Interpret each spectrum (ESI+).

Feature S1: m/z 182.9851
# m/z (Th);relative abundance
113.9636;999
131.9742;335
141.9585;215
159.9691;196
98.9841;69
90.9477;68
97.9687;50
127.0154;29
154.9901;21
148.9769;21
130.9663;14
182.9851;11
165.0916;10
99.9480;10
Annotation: Reads as inorganic or metal-containing ion. Eluted at 175 s.

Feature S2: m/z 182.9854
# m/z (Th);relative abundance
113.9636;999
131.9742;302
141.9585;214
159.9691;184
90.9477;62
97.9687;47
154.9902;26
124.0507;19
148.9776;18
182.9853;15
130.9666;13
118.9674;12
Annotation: Reads as inorganic or metal-containing ion. Eluted at 257 s.

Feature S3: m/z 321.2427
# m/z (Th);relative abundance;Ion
303.2317;999;C20H31O2+ (loss of H2O)
275.2369;244;C19H31O+ (loss of CH2O2)
163.1117;122;C11H15O+
135.1168;86;C10H15+
147.1168;79;C11H15+
133.1010;57;C10H13+
175.1480;56;C13H19+
191.1427;55;C13H19O+
107.0855;48;C8H11+
149.0961;47;C10H13O+
151.1122;44;C10H15O+
119.0856;41;C9H11+
161.1319;39;
121.1012;39;
135.0804;32;
81.0700;31;
321.2413;29;C20H33O3+ (precursor)
285.2207;29;
Annotation: Tentatively 12,15-Epoxy-13,14-dimethyloctadeca-12,14,16-trienoic acid, CC=Cc1oc(CCCCCCCCCCC(=O)O)c(C)c1C or a related isomer (C20H32O3, [M+H]+). Eluted at 264 s.
Structure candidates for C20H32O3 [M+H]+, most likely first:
- 12,15-Epoxy-13,14-dimethyloctadeca-12,14,16-trienoic acid, CC=Cc1oc(CCCCCCCCCCC(=O)O)c(C)c1C, p=0.58
- 6-Oxocativic acid, CC1=CC(=O)C2C(C)(C)CCCC2(C)C1CCC(C)CC(=O)O, p=0.06
- other, p=0.36

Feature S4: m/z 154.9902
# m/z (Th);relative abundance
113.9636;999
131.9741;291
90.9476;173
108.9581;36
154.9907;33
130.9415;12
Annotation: Reads as inorganic or metal-containing ion. Eluted at 264 s.

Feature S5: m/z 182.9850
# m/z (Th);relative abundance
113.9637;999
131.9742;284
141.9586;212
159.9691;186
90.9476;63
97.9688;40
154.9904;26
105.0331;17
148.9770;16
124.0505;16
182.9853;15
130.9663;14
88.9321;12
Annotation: Reads as inorganic or metal-containing ion. Eluted at 268 s.

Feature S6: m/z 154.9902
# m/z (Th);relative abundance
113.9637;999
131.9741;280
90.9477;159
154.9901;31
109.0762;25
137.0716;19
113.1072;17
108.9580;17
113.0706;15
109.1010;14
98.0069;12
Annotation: Reads as inorganic or metal-containing ion. Eluted at 269 s.

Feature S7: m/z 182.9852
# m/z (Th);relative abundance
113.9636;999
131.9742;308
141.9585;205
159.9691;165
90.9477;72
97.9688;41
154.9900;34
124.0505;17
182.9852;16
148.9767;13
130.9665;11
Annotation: Reads as inorganic or metal-containing ion. Eluted at 273 s.

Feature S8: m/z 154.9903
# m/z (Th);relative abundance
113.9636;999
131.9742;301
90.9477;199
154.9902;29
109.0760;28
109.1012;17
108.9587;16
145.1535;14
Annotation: Reads as inorganic or metal-containing ion. Eluted at 274 s.

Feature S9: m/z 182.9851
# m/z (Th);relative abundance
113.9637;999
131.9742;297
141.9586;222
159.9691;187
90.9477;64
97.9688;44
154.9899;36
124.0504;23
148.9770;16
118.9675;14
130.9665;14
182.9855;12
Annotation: Reads as inorganic or metal-containing ion. Eluted at 279 s.

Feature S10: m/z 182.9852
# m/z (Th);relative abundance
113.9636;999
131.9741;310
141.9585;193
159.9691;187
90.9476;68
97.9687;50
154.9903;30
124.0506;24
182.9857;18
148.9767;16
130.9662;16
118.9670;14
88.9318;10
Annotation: Reads as inorganic or metal-containing ion. Eluted at 284 s.

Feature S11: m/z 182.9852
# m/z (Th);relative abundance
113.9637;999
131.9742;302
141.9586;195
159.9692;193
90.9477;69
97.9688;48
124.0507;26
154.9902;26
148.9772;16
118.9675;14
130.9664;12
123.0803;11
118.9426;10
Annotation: Reads as inorganic or metal-containing ion. Eluted at 290 s.

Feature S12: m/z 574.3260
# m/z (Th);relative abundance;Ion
313.2734;999;C19H37O3+
239.2371;291;C16H31O+
95.0858;181;C7H11+
83.0856;96;C6H11+
81.0699;76;C6H9+
109.1013;76;C8H13+
257.2459;74;
331.2858;73;C19H39O4+
85.1009;55;C6H13+
123.1169;53;C9H15+
97.1012;51;C7H13+
468.2370;39;
191.0010;37;
137.1317;34;
Annotation: Tentatively the lipid SQMG 16:0 (C25H48O11S, [M+NH4]+). Eluted at 290 s.

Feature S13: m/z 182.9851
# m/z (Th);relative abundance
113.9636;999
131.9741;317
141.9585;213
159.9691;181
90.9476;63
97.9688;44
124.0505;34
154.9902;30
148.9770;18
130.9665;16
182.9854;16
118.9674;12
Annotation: Reads as inorganic or metal-containing ion. Eluted at 299 s.

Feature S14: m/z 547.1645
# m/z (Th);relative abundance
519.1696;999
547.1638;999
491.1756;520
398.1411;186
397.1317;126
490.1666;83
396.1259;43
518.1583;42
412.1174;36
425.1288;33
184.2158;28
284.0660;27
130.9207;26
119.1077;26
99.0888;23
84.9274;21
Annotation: Precursor loses CO to 519.1696. Tentative formulas, best first: C21H32NaO15+, score 0.34. Eluted at 306 s.

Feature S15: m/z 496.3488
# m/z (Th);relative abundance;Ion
93.0546;999;C3H9O3+
75.0442;767;C3H7O2+
303.2888;502;C18H39O3+
85.1014;305;C6H13+
393.2982;243;
409.2931;233;
468.1387;61;
140.0278;59;
Annotation: Tentative composition C24H50NO9+. Another ion of the same compound would help confirm this. Eluted at 315 s.

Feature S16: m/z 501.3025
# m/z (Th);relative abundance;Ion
501.3028;999;C24H46NaO9+ (precursor)
325.2710;288;C18H38NaO3+
236.1498;60;
237.1522;42;
199.0210;36;C6H8NaO6+
Annotation: Tentative composition C24H46NaO9+. Eluted at 316 s.
Structure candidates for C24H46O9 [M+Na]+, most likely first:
- Kribelloside B, CC(C)CCCCCCCCCCCCOCC(O)COC1OC(C(=O)O)C(O)C(O)C1O, p=0.40
- other, p=0.60

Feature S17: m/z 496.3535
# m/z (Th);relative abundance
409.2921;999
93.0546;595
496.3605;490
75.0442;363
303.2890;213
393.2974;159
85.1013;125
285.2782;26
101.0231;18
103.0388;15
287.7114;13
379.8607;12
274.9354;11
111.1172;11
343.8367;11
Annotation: Small ions: 93.0546 C3H9O3+, 85.1013 C6H13+, 75.0442 C3H7O2+. Eluted at 317 s.

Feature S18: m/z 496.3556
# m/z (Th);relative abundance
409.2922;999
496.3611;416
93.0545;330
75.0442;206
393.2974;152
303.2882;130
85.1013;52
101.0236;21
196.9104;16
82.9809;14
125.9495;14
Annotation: Small ions: 93.0545 C3H9O3+, 85.1013 C6H13+, 75.0442 C3H7O2+. Eluted at 318 s.

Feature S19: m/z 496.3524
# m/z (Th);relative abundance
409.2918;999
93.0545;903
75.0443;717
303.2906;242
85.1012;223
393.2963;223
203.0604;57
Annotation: Small ions: 93.0545 C3H9O3+, 85.1012 C6H13+, 75.0443 C3H7O2+. Eluted at 319 s.

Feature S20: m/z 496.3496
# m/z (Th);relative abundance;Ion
93.0546;999;C3H9O3+
75.0443;731;C3H7O2+
409.2927;494;
303.2885;338;C18H39O3+
85.1012;217;C6H13+
393.2982;84;
97.1011;42;C7H13+
103.0386;41;C4H7O3+
141.0177;39;
Annotation: Tentative composition C24H50NO9+. Another ion of the same compound would help confirm this. Eluted at 319 s.

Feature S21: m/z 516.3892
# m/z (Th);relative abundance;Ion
252.1441;999;C10H22NO6+
516.3893;853;C28H54NO7+ (precursor)
498.3794;525;C28H52NO6+ (loss of H2O)
118.0861;359;C5H12NO2+
454.3913;126;C27H52NO4+ (loss of CH2O3)
100.0756;68;C5H10NO+
216.1237;58;C10H18NO4+
97.1012;31;
499.5422;25;
Annotation: Tentatively LDGCC 18:1, CCCCCCCCC=CCCCCCCCC(=O)OCC(O)COC(OCC[N+](C)(C)C)C(=O)[O-] or a related isomer (C28H53NO7, [M+H]+). Eluted at 320 s.
Structure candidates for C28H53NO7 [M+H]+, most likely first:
- LDGCC 18:1, CCCCCCCCC=CCCCCCCCC(=O)OCC(O)COC(OCC[N+](C)(C)C)C(=O)[O-], p=0.28
- other, p=0.72

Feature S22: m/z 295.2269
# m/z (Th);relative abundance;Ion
277.2163;999;C18H29O2+ (loss of H2O)
151.1116;429;C10H15O+
93.0699;401;C7H9+
90.9767;365;
81.0700;280;C6H9+
107.0857;270;C8H11+
95.0491;262;C6H7O+
161.1326;230;C12H17+
147.1167;219;C11H15+
81.0336;214;C5H5O+
133.1008;204;C10H13+
79.0544;199;C6H7+
105.0702;199;C8H9+
121.1011;183;C9H13+
95.0856;179;C7H11+
149.1326;149;C11H17+
241.1953;128;C18H25+ (loss of 3 H2O)
135.1167;120;C10H15+
Annotation: C18H31O3+; most likely C18H30O3 as [M+H]+. No structure assigned. Class: Fatty Acyls. Eluted at 321 s.

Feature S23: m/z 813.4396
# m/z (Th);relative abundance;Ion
813.4404;999;C44H62N4NaO9+ (precursor)
553.5358;153;
311.1362;105;
495.2475;82;
467.2549;77;
397.1731;65;
657.3242;47;C35H46N4NaO7+
553.2881;46;
369.1820;28;
510.2574;27;
552.5304;27;
508.1246;26;
319.2169;26;C22H27N2+
574.8170;25;
91.1137;23;
Annotation: C44H62N4NaO9+; most likely C44H62N4O9 as [M+Na]+. No structure assigned. Another ion of the same compound would help confirm this. Eluted at 359 s.

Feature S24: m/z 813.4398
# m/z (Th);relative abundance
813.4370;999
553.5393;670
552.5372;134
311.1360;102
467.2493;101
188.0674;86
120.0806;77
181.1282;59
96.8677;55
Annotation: Composition C44H62N4NaO9+; not identified further. Another ion of the same compound would help confirm this. Eluted at 369 s.

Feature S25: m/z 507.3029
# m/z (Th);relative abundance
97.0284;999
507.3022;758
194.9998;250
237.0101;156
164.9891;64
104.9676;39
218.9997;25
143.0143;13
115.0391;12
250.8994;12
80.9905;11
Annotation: Small ions: 97.0284 C5H5O2+. Tentative formulas, best first: C22H43N4O9+, score 0.21. Eluted at 377 s.

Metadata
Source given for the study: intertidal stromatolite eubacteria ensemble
Instrument: Q Exactive
Preparation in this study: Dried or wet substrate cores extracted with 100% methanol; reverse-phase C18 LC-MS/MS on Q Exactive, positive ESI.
Study design: Stromatolite substrate cores from an intertidal barrage pool were sampled in triplicate at flagged sites over two days, with a few samples from a second site. The study profiles metabolites by depth in the core and by pool region, paired with water DOM samples.
This injection: setting: Middle of pool; method: C18 reverse phase, positive ESI, Q Exactive; time: day 2; material: stromatolite substrate core; extract: methanol (100%); core depth: bottom
Dataset: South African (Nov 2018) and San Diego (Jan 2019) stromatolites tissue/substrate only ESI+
